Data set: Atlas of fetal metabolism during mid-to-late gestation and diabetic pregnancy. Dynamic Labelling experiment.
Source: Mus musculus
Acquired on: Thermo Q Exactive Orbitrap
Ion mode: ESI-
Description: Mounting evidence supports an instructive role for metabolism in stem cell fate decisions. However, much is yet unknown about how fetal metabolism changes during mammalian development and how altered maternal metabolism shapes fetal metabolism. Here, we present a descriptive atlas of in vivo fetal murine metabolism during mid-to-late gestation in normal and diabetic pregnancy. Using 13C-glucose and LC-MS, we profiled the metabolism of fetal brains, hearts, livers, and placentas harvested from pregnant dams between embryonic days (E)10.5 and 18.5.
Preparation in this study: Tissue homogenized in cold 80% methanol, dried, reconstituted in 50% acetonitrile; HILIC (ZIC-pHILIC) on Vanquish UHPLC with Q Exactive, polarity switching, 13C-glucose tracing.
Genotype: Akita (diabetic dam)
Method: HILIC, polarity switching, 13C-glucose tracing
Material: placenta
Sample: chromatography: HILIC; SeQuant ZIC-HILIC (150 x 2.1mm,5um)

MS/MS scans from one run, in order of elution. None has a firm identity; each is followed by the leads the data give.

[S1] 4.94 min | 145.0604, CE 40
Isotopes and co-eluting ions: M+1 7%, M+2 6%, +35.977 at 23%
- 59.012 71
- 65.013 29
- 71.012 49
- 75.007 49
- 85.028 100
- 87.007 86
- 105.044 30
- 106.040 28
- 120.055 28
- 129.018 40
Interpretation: The ion is C5H9N2O3-. A better scan would help confirm this.

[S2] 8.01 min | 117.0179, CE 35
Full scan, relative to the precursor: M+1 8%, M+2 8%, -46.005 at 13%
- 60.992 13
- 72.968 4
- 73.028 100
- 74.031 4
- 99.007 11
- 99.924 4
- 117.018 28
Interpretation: Mass differences fit H2O to 99.007, CO2 to 73.028. No formula scored well. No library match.

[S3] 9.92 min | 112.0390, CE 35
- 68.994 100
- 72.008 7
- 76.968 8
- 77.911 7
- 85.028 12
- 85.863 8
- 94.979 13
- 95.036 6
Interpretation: Mass differences fit HCN to 85.028. Low-mass fragments fit 95.036 C3H3N4-. No formula scored well. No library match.
